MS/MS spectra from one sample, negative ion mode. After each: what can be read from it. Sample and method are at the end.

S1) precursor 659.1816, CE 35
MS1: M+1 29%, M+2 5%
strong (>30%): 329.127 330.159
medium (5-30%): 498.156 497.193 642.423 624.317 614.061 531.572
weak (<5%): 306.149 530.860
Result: Tentative composition C28H35O18-. A better scan would help confirm this. Eluted at 30.6 min.

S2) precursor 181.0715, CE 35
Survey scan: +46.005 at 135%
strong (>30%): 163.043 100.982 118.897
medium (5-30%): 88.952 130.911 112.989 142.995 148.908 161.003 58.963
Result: Tentative composition C6H13O6-. Much of the strong signal is not assigned to this ion. Eluted at 32.1 min.

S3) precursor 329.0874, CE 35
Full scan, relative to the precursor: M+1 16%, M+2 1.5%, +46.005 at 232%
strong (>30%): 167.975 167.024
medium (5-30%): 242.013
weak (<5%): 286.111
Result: Tentative composition C14H17O9-. This ion alone may not settle the call. Much of the strong signal is not assigned to this ion. Eluted at 30.7 min.

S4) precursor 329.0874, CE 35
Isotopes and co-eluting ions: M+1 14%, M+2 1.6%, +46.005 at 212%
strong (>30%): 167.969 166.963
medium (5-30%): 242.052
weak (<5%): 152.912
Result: Tentative composition C14H17O9-. This ion alone may not settle the call. Eluted at 30.7 min.

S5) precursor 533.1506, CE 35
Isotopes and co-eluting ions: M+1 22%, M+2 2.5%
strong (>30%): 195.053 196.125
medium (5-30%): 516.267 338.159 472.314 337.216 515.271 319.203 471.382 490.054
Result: Tentative composition C22H29O15-. Eluted at 31.3 min.

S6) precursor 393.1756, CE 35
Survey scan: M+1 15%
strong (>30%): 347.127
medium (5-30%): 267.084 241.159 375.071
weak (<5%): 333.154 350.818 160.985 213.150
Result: Tentative composition C17H29O10-. A better scan would help confirm this. Much of the strong signal is not assigned to this ion. Eluted at 31.3 min.

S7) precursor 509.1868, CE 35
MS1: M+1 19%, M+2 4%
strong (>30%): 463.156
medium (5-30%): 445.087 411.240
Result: Tentative composition C21H33O14-. A better scan would help confirm this. Much of the strong signal is not assigned to this ion. Eluted at 30.8 min.

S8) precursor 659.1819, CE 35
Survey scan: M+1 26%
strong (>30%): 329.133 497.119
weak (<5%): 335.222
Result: Tentative composition C28H35O18-. A better scan would help confirm this. Eluted at 30.5 min.
Peak formulas, by exact mass: m/z 329.133 C26H17-; m/z 335.222 C20H31O4-

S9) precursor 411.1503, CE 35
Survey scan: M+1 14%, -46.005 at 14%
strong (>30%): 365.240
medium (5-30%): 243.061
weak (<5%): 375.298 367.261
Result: Tentative composition C16H27O12-. A better scan would help confirm this. Much of the strong signal is not assigned to this ion. Eluted at 31.8 min.

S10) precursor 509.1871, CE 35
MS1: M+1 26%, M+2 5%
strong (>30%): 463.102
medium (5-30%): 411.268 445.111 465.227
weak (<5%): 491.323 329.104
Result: Tentative composition C21H33O14-. A better scan would help confirm this. Much of the strong signal is not assigned to this ion. Eluted at 30.9 min.

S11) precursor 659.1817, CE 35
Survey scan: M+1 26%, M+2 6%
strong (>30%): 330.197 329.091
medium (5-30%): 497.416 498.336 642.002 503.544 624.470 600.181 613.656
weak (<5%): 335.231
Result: Tentative composition C28H35O18-. A better scan would help confirm this. Eluted at 30.6 min.

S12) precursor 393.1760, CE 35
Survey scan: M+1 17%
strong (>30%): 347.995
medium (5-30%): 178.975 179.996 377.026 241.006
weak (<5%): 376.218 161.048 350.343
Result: Tentative composition C17H29O10-. A better scan would help confirm this. Much of the strong signal is not assigned to this ion. Eluted at 32.0 min.

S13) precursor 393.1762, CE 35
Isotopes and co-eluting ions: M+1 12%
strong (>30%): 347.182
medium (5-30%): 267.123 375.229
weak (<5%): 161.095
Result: Tentative composition C17H29O10-. A better scan would help confirm this. Much of the strong signal is not assigned to this ion. Eluted at 31.3 min.

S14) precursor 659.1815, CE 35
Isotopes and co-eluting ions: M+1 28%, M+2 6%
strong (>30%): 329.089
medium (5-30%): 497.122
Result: Tentative composition C28H35O18-. Eluted at 30.5 min.
Peak formulas, by exact mass: m/z 329.089 C14H17O9-

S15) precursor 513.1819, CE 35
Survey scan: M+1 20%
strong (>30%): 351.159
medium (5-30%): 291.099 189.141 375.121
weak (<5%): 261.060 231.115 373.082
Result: Ion formula C20H33O15-; adduct and structure open. A better scan would help confirm this. Much of the strong signal is not assigned to this ion. Eluted at 30.5 min.

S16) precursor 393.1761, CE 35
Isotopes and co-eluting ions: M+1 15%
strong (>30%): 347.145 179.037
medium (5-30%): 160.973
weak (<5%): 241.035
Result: Tentative composition C17H29O10-. A better scan would help confirm this. Much of the strong signal is not assigned to this ion. Eluted at 31.9 min.

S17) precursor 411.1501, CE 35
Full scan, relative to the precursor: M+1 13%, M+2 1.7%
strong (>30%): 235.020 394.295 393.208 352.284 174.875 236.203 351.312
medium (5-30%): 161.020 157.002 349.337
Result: Tentative composition C16H27O12-. A better scan would help confirm this. Much of the strong signal is not assigned to this ion. Eluted at 30.6 min.

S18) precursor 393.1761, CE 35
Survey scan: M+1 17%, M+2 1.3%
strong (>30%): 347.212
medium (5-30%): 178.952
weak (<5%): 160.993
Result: Tentative composition C17H29O10-. A better scan would help confirm this. Much of the strong signal is not assigned to this ion. Eluted at 31.9 min.

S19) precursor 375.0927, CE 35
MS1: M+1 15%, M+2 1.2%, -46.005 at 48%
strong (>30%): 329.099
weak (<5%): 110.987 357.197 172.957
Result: Tentative composition C20H15N4O2S-. Eluted at 31.1 min.

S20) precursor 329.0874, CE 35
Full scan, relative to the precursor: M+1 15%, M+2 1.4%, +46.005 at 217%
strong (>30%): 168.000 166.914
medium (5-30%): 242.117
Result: Tentative composition C14H17O9-. This ion alone may not settle the call. Much of the strong signal is not assigned to this ion. Eluted at 30.7 min.

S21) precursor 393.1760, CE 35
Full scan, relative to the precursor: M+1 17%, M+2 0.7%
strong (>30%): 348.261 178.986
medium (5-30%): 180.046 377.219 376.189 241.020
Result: Tentative composition C17H29O10-. A better scan would help confirm this. Much of the strong signal is not assigned to this ion. Eluted at 32.0 min.

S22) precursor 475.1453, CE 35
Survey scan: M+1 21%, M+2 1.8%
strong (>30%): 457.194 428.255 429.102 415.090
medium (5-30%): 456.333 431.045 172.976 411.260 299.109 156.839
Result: Tentative composition C20H27O13-. A better scan would help confirm this. Much of the strong signal is not assigned to this ion. Eluted at 30.8 min.

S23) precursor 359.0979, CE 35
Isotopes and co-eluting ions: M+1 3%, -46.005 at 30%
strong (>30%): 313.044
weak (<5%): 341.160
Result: Tentative formulas, best first: C9H20N4O9P-, score 0.15. Eluted at 30.7 min.

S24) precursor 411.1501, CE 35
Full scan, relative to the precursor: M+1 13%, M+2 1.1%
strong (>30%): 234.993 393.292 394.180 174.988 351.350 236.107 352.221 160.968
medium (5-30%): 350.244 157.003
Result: Tentative composition C16H27O12-. A better scan would help confirm this. Much of the strong signal is not assigned to this ion. Eluted at 30.6 min.

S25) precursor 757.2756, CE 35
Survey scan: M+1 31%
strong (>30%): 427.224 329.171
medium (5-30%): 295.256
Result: Tentative formulas, best first: C25H50N4O20P-, score 0.36. Eluted at 31.0 min.

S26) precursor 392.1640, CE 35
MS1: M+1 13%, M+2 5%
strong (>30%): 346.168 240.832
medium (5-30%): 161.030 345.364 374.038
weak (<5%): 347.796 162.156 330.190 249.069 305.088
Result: Tentative composition C17H27O10-. The selected precursor is its M+1 isotope peak. Eluted at 32.1 min.

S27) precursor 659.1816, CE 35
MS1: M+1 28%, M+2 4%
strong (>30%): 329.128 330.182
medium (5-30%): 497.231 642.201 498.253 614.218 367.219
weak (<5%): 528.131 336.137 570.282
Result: Tentative composition C28H35O18-. A better scan would help confirm this. Much of the strong signal is not assigned to this ion. Eluted at 30.7 min.

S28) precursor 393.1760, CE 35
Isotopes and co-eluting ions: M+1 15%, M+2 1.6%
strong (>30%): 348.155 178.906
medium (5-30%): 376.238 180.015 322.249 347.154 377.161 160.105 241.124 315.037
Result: Tentative composition C17H29O10-. A better scan would help confirm this. Much of the strong signal is not assigned to this ion. Eluted at 32.1 min.

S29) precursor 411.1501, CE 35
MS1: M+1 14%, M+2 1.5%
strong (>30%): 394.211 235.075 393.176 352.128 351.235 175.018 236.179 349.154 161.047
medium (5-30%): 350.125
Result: Tentative composition C16H27O12-. A better scan would help confirm this. Much of the strong signal is not assigned to this ion. Eluted at 30.6 min.

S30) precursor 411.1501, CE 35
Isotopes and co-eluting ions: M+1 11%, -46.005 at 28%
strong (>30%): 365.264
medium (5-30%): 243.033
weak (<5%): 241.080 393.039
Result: Ion formula C16H27O12-; adduct and structure open. A better scan would help confirm this. Much of the strong signal is not assigned to this ion. Eluted at 31.9 min.

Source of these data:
Listed for the study as a whole: Petroselinum crispum, blank sample
MS platform: LTQ-FT (Thermo Fisher Scientific)
This injection: treatment: cultivation shelf grown; cultivar: Paramount; tissue: root; organism: Petroselinum crispum
Data set: LC-MS analysis of parsley
